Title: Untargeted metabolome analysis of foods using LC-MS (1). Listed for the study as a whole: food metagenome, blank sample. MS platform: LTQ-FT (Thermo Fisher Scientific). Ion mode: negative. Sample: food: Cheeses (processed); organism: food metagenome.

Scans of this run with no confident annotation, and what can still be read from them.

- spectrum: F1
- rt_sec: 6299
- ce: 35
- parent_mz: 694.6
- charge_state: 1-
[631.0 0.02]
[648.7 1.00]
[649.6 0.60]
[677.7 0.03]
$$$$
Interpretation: Reads as inorganic or metal-containing ion.

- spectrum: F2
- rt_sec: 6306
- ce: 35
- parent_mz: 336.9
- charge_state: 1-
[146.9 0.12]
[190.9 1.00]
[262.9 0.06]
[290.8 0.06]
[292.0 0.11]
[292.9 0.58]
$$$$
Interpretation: Reads as inorganic or metal-containing ion.

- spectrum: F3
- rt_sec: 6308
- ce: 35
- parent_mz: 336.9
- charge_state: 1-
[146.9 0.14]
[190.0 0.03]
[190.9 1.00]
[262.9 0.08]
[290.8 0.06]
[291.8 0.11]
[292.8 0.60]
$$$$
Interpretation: Reads as inorganic or metal-containing ion.

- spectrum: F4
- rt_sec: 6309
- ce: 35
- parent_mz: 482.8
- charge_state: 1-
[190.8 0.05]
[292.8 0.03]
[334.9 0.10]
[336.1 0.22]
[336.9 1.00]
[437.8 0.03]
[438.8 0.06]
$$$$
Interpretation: Reads as inorganic or metal-containing ion.

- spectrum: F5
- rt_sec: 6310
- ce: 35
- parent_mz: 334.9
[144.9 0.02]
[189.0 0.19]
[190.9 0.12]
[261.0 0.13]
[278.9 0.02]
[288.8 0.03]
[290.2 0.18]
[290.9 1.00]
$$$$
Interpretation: Reads as inorganic or metal-containing ion.

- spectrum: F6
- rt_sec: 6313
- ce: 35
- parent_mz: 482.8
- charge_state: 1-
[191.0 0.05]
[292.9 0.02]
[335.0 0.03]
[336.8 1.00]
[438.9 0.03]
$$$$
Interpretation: Reads as inorganic or metal-containing ion.

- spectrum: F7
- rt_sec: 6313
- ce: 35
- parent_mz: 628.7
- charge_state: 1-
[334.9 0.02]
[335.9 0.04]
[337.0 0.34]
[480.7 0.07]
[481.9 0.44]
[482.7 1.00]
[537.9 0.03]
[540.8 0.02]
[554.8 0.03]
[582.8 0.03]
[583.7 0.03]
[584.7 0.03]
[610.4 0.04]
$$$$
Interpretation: Reads as inorganic or metal-containing ion.

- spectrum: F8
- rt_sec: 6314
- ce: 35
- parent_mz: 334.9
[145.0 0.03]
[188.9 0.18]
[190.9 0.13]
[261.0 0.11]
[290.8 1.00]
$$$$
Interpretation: Reads as inorganic or metal-containing ion. The spectrum may be mixed.

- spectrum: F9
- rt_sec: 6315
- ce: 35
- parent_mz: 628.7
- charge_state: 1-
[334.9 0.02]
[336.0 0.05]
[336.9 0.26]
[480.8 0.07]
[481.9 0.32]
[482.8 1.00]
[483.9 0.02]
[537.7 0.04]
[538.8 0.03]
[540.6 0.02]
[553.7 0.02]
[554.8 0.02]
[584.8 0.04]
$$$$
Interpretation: Reads as inorganic or metal-containing ion.

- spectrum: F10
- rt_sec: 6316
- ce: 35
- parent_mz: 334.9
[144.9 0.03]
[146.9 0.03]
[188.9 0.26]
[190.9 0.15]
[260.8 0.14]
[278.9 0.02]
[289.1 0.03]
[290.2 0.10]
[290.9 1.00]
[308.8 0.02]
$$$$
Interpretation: Reads as inorganic or metal-containing ion.

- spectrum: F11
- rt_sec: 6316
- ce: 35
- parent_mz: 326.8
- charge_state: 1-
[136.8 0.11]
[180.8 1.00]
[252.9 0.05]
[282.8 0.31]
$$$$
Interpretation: Reads as inorganic or metal-containing ion.

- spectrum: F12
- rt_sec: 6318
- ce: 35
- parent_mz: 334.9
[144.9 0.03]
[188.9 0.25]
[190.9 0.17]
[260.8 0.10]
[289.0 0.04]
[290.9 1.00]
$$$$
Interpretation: Reads as inorganic or metal-containing ion.

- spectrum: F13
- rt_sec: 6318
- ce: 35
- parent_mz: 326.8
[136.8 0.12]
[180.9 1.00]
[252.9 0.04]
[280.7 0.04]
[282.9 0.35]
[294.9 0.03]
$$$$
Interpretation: Reads as inorganic or metal-containing ion.

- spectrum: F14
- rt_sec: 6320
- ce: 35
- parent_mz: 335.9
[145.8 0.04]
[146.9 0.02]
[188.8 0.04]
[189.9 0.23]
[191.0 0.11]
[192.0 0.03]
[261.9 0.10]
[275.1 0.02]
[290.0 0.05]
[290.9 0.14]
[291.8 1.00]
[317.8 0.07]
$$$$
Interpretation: Reads as inorganic or metal-containing ion.

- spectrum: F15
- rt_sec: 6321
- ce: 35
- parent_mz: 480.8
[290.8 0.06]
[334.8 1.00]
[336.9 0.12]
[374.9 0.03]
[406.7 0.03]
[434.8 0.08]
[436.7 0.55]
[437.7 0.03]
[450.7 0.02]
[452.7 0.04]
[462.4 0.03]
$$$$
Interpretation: Reads as inorganic or metal-containing ion.

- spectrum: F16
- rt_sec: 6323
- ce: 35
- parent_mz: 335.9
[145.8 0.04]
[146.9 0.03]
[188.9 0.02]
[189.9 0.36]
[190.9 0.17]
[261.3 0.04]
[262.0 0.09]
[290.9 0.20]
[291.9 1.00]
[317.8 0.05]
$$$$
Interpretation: Reads as inorganic or metal-containing ion.

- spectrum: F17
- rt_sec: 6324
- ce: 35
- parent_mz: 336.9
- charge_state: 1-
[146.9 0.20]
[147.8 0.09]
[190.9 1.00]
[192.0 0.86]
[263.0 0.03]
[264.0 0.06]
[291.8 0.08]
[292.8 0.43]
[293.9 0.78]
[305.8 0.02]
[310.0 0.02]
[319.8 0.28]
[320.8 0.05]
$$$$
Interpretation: Reads as inorganic or metal-containing ion.

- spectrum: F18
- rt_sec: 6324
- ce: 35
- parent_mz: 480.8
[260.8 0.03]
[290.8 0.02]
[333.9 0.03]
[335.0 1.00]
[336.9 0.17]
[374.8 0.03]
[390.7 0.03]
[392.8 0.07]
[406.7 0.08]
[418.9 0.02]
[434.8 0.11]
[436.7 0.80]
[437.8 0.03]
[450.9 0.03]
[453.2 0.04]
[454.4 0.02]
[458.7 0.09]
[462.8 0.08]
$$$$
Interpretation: Reads as inorganic or metal-containing ion.

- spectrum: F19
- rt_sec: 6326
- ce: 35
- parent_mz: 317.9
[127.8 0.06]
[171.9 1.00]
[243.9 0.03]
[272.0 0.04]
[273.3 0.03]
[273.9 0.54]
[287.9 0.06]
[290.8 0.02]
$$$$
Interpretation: Reads as inorganic or metal-containing ion.

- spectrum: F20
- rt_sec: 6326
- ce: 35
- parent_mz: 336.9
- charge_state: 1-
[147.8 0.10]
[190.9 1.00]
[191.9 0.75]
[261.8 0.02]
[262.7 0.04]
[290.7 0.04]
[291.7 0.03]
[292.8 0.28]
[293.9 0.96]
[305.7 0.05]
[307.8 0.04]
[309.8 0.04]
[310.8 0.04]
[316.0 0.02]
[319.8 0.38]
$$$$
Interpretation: Reads as inorganic or metal-containing ion.

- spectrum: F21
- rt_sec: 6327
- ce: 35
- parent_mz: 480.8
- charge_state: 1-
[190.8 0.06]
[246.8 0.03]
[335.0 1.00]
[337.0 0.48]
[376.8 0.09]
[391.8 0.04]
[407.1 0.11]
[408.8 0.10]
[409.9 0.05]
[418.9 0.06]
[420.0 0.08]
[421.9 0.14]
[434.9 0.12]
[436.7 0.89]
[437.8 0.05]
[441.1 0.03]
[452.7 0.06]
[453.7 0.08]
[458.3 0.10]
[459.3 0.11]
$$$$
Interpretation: Reads as inorganic or metal-containing ion.

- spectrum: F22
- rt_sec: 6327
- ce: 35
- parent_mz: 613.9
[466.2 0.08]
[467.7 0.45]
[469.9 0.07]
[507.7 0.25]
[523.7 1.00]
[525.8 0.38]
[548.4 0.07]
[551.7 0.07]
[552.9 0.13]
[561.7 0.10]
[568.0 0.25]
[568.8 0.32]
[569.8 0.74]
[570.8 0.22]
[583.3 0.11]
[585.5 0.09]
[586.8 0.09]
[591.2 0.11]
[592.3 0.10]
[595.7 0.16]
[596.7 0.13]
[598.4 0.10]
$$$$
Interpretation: Reads as inorganic or metal-containing ion. The spectrum may be mixed.
